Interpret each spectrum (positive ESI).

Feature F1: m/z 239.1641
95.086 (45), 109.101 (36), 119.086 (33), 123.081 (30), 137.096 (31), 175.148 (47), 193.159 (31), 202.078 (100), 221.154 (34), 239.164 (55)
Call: Neutral losses: H2O to 221.154, CH2O2 to 193.159, CH2O2 + H2O to 175.148. Composition C14H23O3+; not identified further. Confidence 1.00. Retention 9.4 min.

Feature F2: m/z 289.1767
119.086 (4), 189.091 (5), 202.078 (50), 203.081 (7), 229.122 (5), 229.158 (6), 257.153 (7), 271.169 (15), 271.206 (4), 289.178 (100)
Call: Ion formula probably C16H26NaO3+. This ion alone may not settle the call. Retention 9.6 min.

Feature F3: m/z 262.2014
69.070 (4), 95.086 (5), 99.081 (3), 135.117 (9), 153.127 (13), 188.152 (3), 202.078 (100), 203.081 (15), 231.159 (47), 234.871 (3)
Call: Neutral losses: CH5N to 231.159. Composition C13H28NO4+; not identified further. This ion alone may not settle the call. Retention 9.6 min.

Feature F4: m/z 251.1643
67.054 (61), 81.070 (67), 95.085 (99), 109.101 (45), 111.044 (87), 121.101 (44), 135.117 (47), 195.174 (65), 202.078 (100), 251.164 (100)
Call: Composition C15H23O3+; not identified further. Confidence 1.00. Retention 9.8 min.

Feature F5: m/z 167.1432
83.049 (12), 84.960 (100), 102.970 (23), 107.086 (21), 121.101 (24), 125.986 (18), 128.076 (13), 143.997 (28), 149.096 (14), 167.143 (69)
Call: Neutral losses: C2H6O to 121.101. Likely formula C11H18O ([M+H]+, ion C11H19O+). Retention 9.2 min.

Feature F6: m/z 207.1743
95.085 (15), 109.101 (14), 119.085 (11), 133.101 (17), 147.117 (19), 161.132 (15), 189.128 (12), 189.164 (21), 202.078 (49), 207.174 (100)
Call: Neutral losses: H2O to 189.164, C2H6O to 161.132. Composition C14H23O+; not identified further. Confidence 1.00. Retention 9.7 min.

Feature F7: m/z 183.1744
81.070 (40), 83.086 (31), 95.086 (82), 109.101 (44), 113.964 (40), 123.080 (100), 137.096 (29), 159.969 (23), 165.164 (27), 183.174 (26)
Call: Neutral losses: H2O to 165.164. Likely formula C12H22O ([M+H]+, ion C12H23O+). Confidence 0.95. Retention 9.7 min.

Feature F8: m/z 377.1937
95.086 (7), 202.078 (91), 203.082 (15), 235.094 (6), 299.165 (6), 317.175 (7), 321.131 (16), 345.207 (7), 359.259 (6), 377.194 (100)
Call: Neutral losses: C4H8 to 321.131. Ion formula probably C19H30NaO6+. This ion alone may not settle the call. Retention 9.5 min.

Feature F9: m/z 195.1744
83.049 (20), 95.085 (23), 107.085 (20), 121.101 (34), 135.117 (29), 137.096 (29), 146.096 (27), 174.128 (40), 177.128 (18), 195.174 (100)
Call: Composition C13H23O+; not identified further. Confidence 1.00. Retention 9.8 min.

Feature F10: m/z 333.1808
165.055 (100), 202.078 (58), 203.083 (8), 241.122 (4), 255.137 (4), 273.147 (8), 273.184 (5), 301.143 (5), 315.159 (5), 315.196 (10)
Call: Likely Isoxaben, CCC(C)(CC)c1cc(NC(=O)c2c(OC)cccc2OC)on1 or a close isomer (C18H24N2O4, [M+H]+). Confidence 0.80. Retention 9.1 min.
Chance of each structure for C18H24N2O4 [M+H]+: Isoxaben, CCC(C)(CC)c1cc(NC(=O)c2c(OC)cccc2OC)on1: 17%; not listed: 83%

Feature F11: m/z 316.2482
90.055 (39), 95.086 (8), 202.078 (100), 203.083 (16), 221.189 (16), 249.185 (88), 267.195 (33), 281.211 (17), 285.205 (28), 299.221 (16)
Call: Neutral losses: NH3 to 299.221, CH5N to 285.205, H2O + NH3 to 281.211. Composition C17H34NO4+; not identified further. Confidence 1.00. Retention 9.9 min.

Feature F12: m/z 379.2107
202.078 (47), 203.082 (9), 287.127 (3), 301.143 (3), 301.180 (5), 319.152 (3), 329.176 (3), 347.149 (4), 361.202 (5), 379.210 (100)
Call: Ion formula probably C21H31O6+. This ion alone may not settle the call. Confidence 0.52. Retention 8.8 min.

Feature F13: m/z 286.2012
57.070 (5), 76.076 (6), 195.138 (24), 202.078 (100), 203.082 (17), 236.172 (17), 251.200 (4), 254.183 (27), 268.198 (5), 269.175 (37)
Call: Neutral losses: NH3 to 269.175, C3H9NO2 to 195.138. Composition C15H28NO4+; not identified further. This scan alone may not settle the call. Retention 9.2 min.

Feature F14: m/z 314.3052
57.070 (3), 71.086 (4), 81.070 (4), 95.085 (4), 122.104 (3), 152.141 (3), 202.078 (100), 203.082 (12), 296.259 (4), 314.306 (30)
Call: Ion formula probably C19H40NO2+. This spectrum alone may not be enough to confirm it. Some main peaks are unassigned, so the spectrum may be mixed. Retention 9.6 min.

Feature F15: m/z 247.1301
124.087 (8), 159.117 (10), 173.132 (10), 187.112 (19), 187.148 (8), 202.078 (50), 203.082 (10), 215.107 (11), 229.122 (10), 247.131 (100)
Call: Composition C13H20NaO3+; not identified further. This ion alone may not settle the call. Retention 8.7 min.

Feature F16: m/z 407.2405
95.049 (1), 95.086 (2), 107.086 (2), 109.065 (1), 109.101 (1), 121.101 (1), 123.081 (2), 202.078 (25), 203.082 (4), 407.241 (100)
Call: Low-mass fragments fit 123.081 C8H11O+, 121.101 C9H13+, 107.086 C8H11+, 95.086 C7H11+, 95.049 C6H7O+. No formula scored well. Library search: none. Retention 9.6 min.

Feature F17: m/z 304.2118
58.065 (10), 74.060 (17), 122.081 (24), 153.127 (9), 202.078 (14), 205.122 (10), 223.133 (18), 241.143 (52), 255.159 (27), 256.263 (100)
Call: Ion formula probably C15H30NO5+. Confidence 0.82. Retention 8.8 min.

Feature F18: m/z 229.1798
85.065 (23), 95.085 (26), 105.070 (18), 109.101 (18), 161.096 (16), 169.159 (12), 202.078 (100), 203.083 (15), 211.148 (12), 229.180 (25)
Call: Neutral losses: C2H4O2 to 169.159. Likely formula C13H24O3 ([M+H]+, ion C13H25O3+). Retention 9.8 min.

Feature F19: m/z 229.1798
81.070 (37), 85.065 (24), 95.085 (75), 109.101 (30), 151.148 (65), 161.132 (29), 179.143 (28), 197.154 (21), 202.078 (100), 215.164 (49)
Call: Neutral losses: CH4O to 197.154. Likely formula C13H24O3 ([M+H]+, ion C13H25O3+). Confidence 0.94. Retention 9.4 min.

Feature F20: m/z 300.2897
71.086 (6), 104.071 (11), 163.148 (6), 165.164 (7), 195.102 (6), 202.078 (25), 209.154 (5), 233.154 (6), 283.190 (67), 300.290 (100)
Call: Likely formula C18H37NO2 ([M+H]+, ion C18H38NO2+). Retention 9.6 min.

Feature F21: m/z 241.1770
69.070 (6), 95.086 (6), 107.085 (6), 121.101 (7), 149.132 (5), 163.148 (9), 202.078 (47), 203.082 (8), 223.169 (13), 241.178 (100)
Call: No formula scored well. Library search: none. Retention 9.3 min.

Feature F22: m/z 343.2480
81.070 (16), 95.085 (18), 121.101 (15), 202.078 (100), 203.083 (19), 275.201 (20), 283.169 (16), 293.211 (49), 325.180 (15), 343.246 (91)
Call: Ion formula probably C19H35O5+. Confidence 0.64. Retention 9.5 min.
Chance of each structure for C19H34O5 [M+H]+: 13-Hydroxy-9-methoxy-10-oxo-11-octadecenoic acid, CCCCCC(O)C=CC(=O)C(CCCCCCCC(=O)O)OC: 10%; not listed: 90%

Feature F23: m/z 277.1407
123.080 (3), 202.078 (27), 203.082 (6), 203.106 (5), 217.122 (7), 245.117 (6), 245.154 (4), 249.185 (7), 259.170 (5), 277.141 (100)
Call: Composition C14H22NaO4+; not identified further. This ion alone may not settle the call. Retention 9.0 min.

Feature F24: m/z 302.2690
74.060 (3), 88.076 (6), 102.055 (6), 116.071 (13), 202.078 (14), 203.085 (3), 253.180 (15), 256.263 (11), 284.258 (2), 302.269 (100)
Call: Neutral losses: H2O to 284.258, CH2O2 to 256.263. Likely formula C17H35NO3 ([M+H]+, ion C17H36NO3+). Likely class: Carboxylic acids and derivatives. Confidence 0.99. Retention 8.9 min.

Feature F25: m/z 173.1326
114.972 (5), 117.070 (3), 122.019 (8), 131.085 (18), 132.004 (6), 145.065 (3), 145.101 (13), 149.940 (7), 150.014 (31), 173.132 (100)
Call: Neutral losses: C2H4 to 145.101, C3H6 to 131.085. Composition C13H17+; not identified further. Retention 9.1 min.

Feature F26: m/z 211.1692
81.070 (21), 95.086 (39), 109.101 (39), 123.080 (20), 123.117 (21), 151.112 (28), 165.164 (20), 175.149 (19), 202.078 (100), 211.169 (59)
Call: Neutral losses: 2 H2O to 175.149, CH2O2 to 165.164. Composition C13H23O2+; not identified further. Confidence 1.00. Retention 9.9 min.

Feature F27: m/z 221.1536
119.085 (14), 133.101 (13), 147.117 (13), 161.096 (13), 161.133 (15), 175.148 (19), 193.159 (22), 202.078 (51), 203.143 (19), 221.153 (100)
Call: Neutral losses: H2O to 203.143, CO to 193.159, CH2O2 to 175.148, C2H4O2 to 161.133. Composition C14H21O2+; not identified further. Confidence 1.00. Retention 9.3 min.

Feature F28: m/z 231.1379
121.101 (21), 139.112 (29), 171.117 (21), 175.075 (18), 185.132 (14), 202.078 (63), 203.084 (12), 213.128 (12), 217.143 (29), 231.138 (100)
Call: Neutral losses: H2O to 213.128, CH2O2 to 185.132, C4H8 to 175.075, C2H4O2 to 171.117. Composition C15H19O2+; not identified further. Confidence 1.00. Retention 9.3 min.

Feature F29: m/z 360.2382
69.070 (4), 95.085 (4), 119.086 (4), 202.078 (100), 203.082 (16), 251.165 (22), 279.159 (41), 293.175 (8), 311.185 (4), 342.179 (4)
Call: Composition C18H34NO6+; not identified further. This scan alone may not settle the call. Retention 8.9 min.

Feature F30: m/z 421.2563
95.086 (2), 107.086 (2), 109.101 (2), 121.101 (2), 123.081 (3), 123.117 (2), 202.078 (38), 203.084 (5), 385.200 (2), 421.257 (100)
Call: Ion formula probably C22H38NaO6+. This ion alone may not settle the call. Retention 9.9 min.

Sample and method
Listed for the study as a whole: Synechococcus, environmental samples
MS platform: Orbitrap Exploris 480
Study design: An interlaboratory ring trial of LC-MS/MS on dissolved organic matter (DOM) from seawater mixed with a Synechococcus algal extract at defined proportions. The design compares sample mixes of marine DOM and algal extract, with blanks and QC mixes, to test reproducibility across laboratories.
Run details: method: Pos mode, MS2, Orbitrap Exploris 480, C18; material: marine DOM extract only
Dataset: DOM Interlab Ring Trial LCMS - Lab 26
Accession: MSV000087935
